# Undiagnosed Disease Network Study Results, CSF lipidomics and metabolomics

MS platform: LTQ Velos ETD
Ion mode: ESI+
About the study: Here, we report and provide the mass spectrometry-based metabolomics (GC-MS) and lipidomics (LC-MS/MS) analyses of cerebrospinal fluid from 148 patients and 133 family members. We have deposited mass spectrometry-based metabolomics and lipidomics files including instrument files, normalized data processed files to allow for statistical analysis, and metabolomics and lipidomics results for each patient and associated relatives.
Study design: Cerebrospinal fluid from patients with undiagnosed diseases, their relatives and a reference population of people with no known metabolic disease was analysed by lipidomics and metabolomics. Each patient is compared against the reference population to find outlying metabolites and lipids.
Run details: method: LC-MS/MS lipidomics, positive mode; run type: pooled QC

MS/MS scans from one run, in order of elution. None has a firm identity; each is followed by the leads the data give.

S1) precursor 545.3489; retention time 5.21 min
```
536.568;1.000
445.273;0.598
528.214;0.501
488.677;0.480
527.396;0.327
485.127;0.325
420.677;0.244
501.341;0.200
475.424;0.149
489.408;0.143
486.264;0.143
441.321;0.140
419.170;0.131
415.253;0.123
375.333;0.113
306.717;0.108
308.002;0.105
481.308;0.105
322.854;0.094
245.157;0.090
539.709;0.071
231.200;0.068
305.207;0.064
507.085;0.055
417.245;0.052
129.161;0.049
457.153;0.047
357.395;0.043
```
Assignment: Tentative composition C31H50N2O4P+. This ion alone may not settle the call. Much of the strong signal is not assigned to this ion.

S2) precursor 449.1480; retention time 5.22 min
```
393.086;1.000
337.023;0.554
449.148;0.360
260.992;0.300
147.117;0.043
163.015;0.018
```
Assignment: Neutral losses: C4H8 to 393.086. Ranked ion formulas (unconfirmed): C20H25N4O6S+ (95% of fragment height); C19H31O8P2+ (100% of fragment height). If right, neutral C20H24N4O6S, [M+H]+. Under C20H25N4O6S+: assigned ions: 393.086 C16H17N4O6S+, 337.023 C12H9N4O6S+, 260.992 C6H5N4O6S+, 147.117 C11H15+.

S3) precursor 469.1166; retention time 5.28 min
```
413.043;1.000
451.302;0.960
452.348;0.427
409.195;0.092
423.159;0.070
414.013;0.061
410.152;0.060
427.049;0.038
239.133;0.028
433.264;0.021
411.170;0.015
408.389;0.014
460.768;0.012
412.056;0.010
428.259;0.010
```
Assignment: Tentative composition C23H27Cl2O6+. Much of the strong signal is not assigned to this ion.
